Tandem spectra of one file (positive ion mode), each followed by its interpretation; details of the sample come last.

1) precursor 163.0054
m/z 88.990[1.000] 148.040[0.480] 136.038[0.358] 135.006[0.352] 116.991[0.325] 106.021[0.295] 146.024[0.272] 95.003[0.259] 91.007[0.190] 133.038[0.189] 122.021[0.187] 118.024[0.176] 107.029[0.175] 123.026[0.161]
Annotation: Reads as metal adduct ion. Confidence 0.54. tR 74 s.

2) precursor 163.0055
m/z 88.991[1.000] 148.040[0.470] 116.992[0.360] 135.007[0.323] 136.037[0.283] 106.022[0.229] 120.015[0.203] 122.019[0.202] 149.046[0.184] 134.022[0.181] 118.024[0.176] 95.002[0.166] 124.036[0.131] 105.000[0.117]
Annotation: Reads as metal adduct ion. Confidence 0.54. tR 76 s.

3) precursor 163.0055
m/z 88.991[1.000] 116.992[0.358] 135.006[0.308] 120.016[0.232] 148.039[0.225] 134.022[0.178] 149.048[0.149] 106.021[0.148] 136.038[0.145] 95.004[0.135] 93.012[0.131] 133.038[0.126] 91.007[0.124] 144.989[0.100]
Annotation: Reads as metal adduct ion. Confidence 0.54. tR 78 s.

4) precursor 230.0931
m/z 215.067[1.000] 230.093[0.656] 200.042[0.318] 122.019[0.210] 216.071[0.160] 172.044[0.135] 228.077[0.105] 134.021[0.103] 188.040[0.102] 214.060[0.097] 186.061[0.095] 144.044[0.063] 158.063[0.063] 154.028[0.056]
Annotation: Tentative composition C12H12N3O2+. tR 82 s.

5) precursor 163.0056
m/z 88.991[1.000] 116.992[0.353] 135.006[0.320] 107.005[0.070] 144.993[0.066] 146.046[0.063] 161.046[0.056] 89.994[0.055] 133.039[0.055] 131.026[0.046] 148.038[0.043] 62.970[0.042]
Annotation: Reads as metal adduct ion. Confidence 0.52. tR 108 s.

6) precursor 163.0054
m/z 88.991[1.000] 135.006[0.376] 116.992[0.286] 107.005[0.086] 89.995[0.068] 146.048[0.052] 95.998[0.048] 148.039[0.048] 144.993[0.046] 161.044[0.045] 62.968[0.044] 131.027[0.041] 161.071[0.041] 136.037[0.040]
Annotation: Reads as metal adduct ion. Confidence 0.52. tR 110 s.

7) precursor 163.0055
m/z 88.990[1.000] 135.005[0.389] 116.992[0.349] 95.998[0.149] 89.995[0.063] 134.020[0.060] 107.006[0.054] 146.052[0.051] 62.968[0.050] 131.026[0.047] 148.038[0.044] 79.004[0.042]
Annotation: Reads as metal adduct ion. Confidence 0.52. tR 114 s.

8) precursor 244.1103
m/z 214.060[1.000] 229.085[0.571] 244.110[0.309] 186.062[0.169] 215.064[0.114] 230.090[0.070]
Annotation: Formula candidates: C13H14N3O2+ (score 0.11, explains 47%). tR 120 s.

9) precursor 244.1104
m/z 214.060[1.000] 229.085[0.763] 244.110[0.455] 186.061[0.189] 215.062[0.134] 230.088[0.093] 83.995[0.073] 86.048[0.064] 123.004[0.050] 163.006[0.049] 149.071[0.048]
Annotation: Formula candidates: C13H14N3O2+ (score 0.14, explains 50%). tR 122 s.

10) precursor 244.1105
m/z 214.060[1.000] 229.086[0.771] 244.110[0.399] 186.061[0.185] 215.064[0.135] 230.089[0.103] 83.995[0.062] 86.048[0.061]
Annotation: Formula candidates: C13H14N3O2+ (score 0.13, explains 60%). tR 123 s.

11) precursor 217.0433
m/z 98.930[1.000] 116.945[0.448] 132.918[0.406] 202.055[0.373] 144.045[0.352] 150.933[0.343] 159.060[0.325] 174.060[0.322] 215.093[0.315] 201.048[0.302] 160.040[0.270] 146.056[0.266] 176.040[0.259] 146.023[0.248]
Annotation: Reads as inorganic or metal-containing ion. This scan alone may not settle the call. Confidence 0.76. tR 129 s.

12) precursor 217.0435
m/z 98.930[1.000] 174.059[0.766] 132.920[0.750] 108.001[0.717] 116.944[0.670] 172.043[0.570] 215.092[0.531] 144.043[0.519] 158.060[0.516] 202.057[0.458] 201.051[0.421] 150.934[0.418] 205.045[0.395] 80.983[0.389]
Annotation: Reads as inorganic or metal-containing ion. This scan alone may not settle the call. Confidence 0.77. tR 130 s.

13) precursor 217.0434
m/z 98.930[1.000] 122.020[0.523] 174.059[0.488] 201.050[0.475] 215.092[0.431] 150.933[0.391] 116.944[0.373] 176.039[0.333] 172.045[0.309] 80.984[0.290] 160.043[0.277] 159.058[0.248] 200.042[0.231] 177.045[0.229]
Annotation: Reads as inorganic or metal-containing ion. This scan alone may not settle the call. Confidence 0.73. tR 132 s.

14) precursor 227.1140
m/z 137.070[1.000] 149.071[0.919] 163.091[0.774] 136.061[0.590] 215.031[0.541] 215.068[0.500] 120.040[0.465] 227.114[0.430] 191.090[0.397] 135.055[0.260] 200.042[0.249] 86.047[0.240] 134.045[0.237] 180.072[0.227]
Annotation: No annotation. tR 137 s.

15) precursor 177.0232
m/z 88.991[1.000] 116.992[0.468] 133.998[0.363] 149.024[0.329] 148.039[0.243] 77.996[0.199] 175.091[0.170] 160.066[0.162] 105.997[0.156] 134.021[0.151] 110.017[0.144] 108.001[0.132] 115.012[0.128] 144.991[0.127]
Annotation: Reads as calcium adduct ion (CaC5H12NOCl+). Confidence 0.59. tR 156 s.

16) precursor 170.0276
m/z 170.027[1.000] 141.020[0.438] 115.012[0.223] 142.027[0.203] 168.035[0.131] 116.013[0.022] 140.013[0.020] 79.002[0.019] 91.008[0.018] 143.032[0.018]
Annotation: Reads as calcium adduct ion (CaC9H8N+). Confidence 0.57. tR 159 s.

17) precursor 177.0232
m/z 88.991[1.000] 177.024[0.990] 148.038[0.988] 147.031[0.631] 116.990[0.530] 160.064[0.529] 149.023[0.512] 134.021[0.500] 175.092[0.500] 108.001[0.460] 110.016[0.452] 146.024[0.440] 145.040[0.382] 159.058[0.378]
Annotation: Reads as calcium adduct ion (CaC5H12NOCl+). Confidence 0.59. tR 160 s.

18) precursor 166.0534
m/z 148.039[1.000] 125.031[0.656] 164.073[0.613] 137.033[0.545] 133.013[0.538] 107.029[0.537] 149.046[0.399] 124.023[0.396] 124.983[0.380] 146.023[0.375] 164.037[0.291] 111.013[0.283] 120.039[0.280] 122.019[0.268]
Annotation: Unknown. tR 172 s.

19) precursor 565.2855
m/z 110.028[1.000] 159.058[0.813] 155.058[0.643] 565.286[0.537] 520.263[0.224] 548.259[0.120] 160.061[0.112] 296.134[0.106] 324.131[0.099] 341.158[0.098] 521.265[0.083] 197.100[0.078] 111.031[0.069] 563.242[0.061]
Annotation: Mass differences fit NH3 to 548.259, CH3NO to 520.263. tR 177 s.

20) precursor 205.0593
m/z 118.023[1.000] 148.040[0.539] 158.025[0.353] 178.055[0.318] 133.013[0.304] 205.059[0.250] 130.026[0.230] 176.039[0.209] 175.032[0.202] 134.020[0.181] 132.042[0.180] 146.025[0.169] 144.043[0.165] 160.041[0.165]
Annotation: Mass differences fit C2H5NO2 to 130.026. tR 187 s.

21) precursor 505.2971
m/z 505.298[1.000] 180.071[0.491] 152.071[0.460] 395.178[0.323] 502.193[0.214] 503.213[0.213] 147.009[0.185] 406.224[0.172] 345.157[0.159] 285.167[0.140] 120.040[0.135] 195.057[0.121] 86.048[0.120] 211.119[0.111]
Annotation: Low-mass fragments fit 152.071 C8H10NO2+. tR 193 s.

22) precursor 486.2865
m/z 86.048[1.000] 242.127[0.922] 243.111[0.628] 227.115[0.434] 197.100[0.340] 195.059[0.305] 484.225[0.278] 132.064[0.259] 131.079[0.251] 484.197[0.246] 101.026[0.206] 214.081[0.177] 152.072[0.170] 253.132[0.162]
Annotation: No confident match or formula. tR 194 s.

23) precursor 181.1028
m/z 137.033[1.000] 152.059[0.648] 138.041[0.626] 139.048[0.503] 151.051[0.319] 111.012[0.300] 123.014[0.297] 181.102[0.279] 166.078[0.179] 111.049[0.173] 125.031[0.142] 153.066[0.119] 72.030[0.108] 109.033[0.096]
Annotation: Tentative composition C14H13+. This spectrum alone may not be enough to confirm it. Much of the strong signal is not assigned to this ion. tR 194 s.

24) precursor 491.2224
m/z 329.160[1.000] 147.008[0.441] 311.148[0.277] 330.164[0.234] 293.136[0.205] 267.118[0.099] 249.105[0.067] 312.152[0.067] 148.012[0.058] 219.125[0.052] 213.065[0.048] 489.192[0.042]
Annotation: Formula candidates: C25H35N2O6S+ (score 0.11, explains 91%). tR 204 s.

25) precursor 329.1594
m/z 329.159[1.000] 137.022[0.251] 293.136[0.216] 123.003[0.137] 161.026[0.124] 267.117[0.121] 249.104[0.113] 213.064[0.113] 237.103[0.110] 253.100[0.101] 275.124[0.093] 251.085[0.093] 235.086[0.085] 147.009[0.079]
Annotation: Mass differences fit 2 H2O to 293.136. tR 214 s.

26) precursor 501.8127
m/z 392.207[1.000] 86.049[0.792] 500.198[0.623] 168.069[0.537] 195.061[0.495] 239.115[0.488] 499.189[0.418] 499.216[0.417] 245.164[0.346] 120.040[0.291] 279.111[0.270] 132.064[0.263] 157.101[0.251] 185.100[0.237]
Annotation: Low-mass fragments fit 157.101 C12H13+. tR 234 s.

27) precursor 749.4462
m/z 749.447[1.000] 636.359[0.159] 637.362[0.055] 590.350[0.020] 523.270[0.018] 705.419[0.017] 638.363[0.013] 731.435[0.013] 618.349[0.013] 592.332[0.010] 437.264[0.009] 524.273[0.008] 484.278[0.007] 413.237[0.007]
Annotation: No annotation. tR 262 s.

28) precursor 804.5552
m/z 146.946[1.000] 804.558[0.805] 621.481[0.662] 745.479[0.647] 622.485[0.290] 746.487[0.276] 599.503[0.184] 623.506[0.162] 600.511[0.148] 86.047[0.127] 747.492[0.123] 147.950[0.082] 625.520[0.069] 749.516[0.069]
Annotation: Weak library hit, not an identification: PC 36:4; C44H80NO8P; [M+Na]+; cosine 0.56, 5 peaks. Mass differences fit C3H9N to 745.479. tR 368 s.

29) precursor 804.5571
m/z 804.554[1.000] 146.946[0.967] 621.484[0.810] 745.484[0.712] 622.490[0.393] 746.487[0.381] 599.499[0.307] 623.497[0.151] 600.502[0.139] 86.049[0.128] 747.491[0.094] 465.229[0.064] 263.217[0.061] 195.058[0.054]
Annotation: Tentatively the lipid PC 36:4 (C44H80NO8P, [M+Na]+). Confidence 0.53. tR 372 s.
Peak formulas, by exact mass: 804.554 = C44H80NNaO8P+ (precursor); 746.487 = C41H72NaO8P+•; 146.946 = CHNaO5P+

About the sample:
Sample origin: Pseudomonas fluorescens
Mass spectrometer: impact HD
Preparation in this study: Extraction with 50% methanol-water; UPLC with Kinetex 1.7 um C18 column (50x2.1 mm); Bruker Maxis Impact Q-TOF, ESI positive mode, MS/MS.
Sample: material: ground coffee culture extract; time: day 7; extract: 50% methanol in water
Title: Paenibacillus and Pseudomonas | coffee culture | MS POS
